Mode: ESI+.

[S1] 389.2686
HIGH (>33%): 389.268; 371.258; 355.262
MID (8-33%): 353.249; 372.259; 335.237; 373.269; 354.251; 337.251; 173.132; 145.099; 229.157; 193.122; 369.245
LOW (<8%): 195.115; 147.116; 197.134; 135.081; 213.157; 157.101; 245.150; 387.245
Composition C24H37O4+; not identified further. A better scan would help confirm this. Observed at 4.1 min.

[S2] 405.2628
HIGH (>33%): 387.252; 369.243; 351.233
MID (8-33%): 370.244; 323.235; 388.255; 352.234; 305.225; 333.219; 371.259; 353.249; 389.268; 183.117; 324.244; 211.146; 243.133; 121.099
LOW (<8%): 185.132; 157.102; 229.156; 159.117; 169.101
Composition C24H37O5+; not identified further. A better scan would help confirm this. Observed at 4.1 min.

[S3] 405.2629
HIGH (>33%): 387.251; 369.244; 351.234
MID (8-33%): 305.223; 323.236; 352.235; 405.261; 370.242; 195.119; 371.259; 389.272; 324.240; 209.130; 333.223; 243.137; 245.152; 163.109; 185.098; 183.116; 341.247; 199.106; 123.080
Composition C24H37O5+; not identified further. A better scan would help confirm this. Observed at 4.1 min.

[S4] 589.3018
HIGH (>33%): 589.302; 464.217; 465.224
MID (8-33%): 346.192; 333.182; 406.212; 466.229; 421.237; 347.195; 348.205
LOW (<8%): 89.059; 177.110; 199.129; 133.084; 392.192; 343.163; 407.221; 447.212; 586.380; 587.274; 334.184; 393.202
Ion C33H41N4O6+, likely [M+H]+ of C33H40N4O6; structure open. Class: Tetrapyrroles and derivatives. Observed at 4.1 min.
Peaks: m/z 333.182 C23H25O2+; m/z 343.163 C19H23N2O4+; m/z 346.192 C24H26O2+•; m/z 348.205 C22H26N3O+; m/z 447.212 C28H31O5+ (loss of C5H10N4O); m/z 465.224 C28H33O6+ (loss of C5H8N4); m/z 589.302 precursor
Candidates for C33H40N4O6 [M+H]+, with the chance of each: CC=C1C(=CC2=NC(=Cc3[nH]c(CC4NC(=O)C(CC)=C4C)c(C)c3CCC(=O)O)C(CCC(=O)O)=C2C)NC(=O)C1C (in silico): 13%; something else: 87%

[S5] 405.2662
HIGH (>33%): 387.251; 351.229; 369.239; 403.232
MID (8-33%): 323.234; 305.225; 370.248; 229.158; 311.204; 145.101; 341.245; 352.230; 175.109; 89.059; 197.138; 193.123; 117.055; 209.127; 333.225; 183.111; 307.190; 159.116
Ion C24H37O5+, likely [M+H]+ of C24H36O5; structure open. Class: Steroids and steroid derivatives. Observed at 4.1 min.
Peaks: m/z 117.055 C5H9O3+; m/z 145.101 C11H13+; m/z 159.116 C12H15+; m/z 229.158 C16H21O+ (loss of C8H16O4); m/z 305.225 C23H29+ (loss of CH8O5); m/z 323.234 C23H31O+ (loss of CH6O4); m/z 341.245 C23H33O2+ (loss of CH2O2 + H2O); m/z 351.229 C24H31O2+ (loss of 3 H2O); m/z 369.239 C24H33O3+ (loss of 2 H2O); m/z 370.248 C24H34O3+•; m/z 387.251 C24H35O4+ (loss of H2O)
Candidates for C24H36O5 [M+H]+, with the chance of each: 7beta-hydroxy-3,12-dioxo-5beta-cholan-24-oate, CC(CCC(=O)O)C1CCC2C3C(O)CC4CC(=O)CCC4(C)C3CC(=O)C12C: 19%; 3alpha-Hydroxy-1,7-dioxo-5beta-cholan-24-oic Acid, CC(CCC(=O)O)C1CCC2C3C(=O)CC4CC(O)CC(=O)C4(C)C3CCC12C: 5%; 6,7-diketolithocholic acid, CC(CCC(=O)O)C1CCC2C3C(=O)C(=O)C4CC(O)CCC4(C)C3CCC12C: 5%; 2beta,3beta-Dihydroxy-6-oxo-5alpha-chol-7-en-24-oic acid, CC(CCC(=O)O)C1CCC2C3=CC(=O)C4CC(O)C(O)CC4(C)C3CCC21C: 3%; something else: 68%

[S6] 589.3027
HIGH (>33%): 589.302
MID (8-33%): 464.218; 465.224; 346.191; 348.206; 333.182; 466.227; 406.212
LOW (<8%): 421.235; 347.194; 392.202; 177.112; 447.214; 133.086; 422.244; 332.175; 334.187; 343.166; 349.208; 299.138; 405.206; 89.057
Ion C33H41N4O6+, likely [M+H]+ of C33H40N4O6; structure open. Class: Tetrapyrroles and derivatives. Observed at 4.1 min.
Peaks: m/z 299.138 C17H19N2O3+; m/z 333.182 C23H25O2+; m/z 343.166 C24H23O2+; m/z 348.206 C22H26N3O+; m/z 422.244 C30H32NO+ (loss of C3H9N3O5); m/z 447.214 C28H31O5+ (loss of C5H10N4O); m/z 464.218 C31H30NO3+ (loss of C2H11N3O3); m/z 465.224 C28H33O6+ (loss of C5H8N4); m/z 589.302 precursor
Candidates for C33H40N4O6 [M+H]+, with the chance of each: CC=C1C(=CC2=NC(=Cc3[nH]c(CC4NC(=O)C(CC)=C4C)c(C)c3CCC(=O)O)C(CCC(=O)O)=C2C)NC(=O)C1C (in silico): 10%; something else: 90%

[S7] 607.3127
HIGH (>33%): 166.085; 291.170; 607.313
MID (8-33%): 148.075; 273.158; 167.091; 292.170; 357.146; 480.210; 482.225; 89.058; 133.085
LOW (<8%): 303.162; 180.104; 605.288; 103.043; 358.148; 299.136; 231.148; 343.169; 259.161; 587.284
Ion C33H43N4O7+, likely [M+H]+ of C33H42N4O7; structure open. Class: Tetrapyrroles and derivatives. Observed at 4.2 min.
Peaks: m/z 148.075 C9H10NO+; m/z 166.085 C9H12NO2+; m/z 231.148 C14H19N2O+; m/z 273.158 C16H21N2O2+; m/z 291.170 C16H23N2O3+; m/z 299.136 C17H19N2O3+; m/z 303.162 C12H23N4O5+; m/z 343.169 C24H23O2+; m/z 357.146 C24H21O3+; m/z 480.210 C26H30N3O6+ (loss of C7H13NO); m/z 482.225 C26H32N3O6+ (loss of C7H11NO); m/z 607.313 precursor

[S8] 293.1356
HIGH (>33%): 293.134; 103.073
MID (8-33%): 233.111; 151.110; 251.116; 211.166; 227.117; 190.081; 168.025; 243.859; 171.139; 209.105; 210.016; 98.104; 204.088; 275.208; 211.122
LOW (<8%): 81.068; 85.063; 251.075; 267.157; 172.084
Tentative composition C14H22NaO5+. A better scan would help confirm this. Observed at 4.2 min.

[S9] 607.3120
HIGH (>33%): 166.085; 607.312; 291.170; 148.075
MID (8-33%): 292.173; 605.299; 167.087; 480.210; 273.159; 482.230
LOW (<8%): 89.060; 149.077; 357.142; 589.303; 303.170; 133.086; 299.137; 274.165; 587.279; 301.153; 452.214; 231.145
Tentative composition C33H43N4O7+. Class: Tetrapyrroles and derivatives. Observed at 4.2 min.
Peaks: m/z 148.075 C9H10NO+; m/z 166.085 C9H12NO2+; m/z 273.159 C16H21N2O2+; m/z 291.170 C16H23N2O3+; m/z 299.137 C17H19N2O3+; m/z 301.153 C17H21N2O3+; m/z 303.170 C17H23N2O3+; m/z 357.142 C19H21N2O5+; m/z 452.214 C25H30N3O5+ (loss of C8H13NO2); m/z 480.210 C26H30N3O6+ (loss of C7H13NO); m/z 482.230 C31H32NO4+ (loss of C2H11N3O3); m/z 607.312 precursor

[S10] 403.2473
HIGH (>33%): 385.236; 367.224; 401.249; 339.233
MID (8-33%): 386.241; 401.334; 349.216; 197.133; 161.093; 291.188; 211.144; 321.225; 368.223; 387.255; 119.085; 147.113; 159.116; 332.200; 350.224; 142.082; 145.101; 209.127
Composition C24H35O5+; not identified further. Observed at 4.2 min.

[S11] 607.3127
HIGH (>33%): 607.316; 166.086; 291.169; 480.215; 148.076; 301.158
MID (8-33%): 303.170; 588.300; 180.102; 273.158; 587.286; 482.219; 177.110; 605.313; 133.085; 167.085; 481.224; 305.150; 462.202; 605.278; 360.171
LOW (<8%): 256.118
Small ions: 133.085 C6H13O3+. Observed at 4.2 min.

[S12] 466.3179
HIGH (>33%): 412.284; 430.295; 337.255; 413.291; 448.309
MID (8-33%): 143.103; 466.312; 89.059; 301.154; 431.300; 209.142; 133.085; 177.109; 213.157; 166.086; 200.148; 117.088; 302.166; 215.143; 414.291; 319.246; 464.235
Ion C26H44NO6+, likely [M+H]+ of C26H43NO6; structure open. Observed at 4.2 min.
Peaks: m/z 166.086 C9H12NO2+; m/z 319.246 C17H35O5+ (loss of C9H9NO); m/z 337.255 C17H37O6+ (loss of C9H7N); m/z 412.284 C26H38NO3+ (loss of 3 H2O); m/z 413.291 C26H39NO3+•; m/z 430.295 C26H40NO4+ (loss of 2 H2O); m/z 466.312 precursor

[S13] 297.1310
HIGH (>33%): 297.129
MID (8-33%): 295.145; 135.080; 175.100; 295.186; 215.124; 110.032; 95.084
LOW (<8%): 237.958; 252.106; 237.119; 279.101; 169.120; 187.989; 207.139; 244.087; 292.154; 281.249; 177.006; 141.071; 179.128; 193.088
Tentative composition C13H22NaO6+. A better scan would help confirm this. Observed at 4.2 min.

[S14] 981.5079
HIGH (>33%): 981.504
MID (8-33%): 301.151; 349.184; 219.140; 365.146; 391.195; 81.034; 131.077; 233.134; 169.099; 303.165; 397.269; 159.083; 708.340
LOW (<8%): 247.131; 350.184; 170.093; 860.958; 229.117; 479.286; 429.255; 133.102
Small ions: 169.099 C13H13+, 81.034 C5H5O+. Observed at 4.3 min.

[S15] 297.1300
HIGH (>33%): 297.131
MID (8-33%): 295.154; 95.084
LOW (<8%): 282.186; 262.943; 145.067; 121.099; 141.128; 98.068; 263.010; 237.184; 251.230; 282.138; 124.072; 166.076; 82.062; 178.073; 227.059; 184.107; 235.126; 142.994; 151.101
Tentative composition C13H22NaO6+. A better scan would help confirm this. Observed at 4.3 min.

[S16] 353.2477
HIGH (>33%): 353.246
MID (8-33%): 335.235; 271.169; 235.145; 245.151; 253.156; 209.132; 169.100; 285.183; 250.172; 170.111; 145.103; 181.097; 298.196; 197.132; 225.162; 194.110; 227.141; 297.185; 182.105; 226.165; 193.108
Composition C24H33O2+; not identified further. Possibly formed in the source. Observed at 4.3 min.

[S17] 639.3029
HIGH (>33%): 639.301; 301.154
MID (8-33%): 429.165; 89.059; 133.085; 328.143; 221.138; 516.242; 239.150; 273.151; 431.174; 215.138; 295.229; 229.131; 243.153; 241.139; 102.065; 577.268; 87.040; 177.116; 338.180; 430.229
Small ions: 102.065 C3H8N3O+, 89.059 C4H9O2+. Often a marker: 89.059 (polyethylene glycol unit); isomers are possible. Observed at 4.3 min.

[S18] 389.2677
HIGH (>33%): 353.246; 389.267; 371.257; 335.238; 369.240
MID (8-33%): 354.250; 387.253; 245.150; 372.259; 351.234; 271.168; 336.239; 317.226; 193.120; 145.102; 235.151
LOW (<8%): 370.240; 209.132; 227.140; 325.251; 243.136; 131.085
Tentatively 7-Ketodeoxycholic acid, CC(CCC(=O)O)C1CCC2C3C(=O)CC4CC(O)CCC4(C)C3CC(O)C12C (C24H38O5, [M+H-H2O]+). Observed at 4.3 min.

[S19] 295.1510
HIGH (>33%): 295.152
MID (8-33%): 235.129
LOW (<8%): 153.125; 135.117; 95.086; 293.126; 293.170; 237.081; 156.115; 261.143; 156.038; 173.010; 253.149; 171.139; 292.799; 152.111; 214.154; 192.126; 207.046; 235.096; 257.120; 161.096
Tentative composition C14H24NaO5+. Observed at 4.3 min.

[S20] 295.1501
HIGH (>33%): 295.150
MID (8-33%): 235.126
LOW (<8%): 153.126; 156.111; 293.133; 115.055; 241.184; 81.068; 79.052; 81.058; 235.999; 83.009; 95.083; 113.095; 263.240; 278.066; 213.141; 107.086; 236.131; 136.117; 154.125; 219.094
Tentative composition C14H24NaO5+. A better scan would help confirm this. Observed at 4.3 min.

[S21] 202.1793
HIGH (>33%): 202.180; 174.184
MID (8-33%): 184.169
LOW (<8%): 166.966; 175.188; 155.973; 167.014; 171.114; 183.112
Ion C11H24NO2+, likely [M+H]+ of C11H23NO2; structure open. A better scan would help confirm this. Observed at 4.3 min.
Peaks: m/z 174.184 C10H24NO+ (loss of CO); m/z 184.169 C11H22NO+ (loss of H2O); m/z 202.180 precursor

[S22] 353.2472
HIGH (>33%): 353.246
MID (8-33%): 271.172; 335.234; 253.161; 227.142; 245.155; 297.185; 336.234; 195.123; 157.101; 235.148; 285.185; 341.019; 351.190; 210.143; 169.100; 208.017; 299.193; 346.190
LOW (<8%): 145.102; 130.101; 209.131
Tentative formulas, best first: C16H37N2O4S+ (score 0.09, explains 45%). Precursor loses H2O to 335.234. Small ions: 169.100 C13H13+. Observed at 4.3 min.

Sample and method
Sample origin: Homo sapiens
Acquired on: maXis
Study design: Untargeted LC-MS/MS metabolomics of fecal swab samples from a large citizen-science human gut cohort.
Material: feces
Extract: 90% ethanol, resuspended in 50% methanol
Dataset: AmericanGut3K dataset
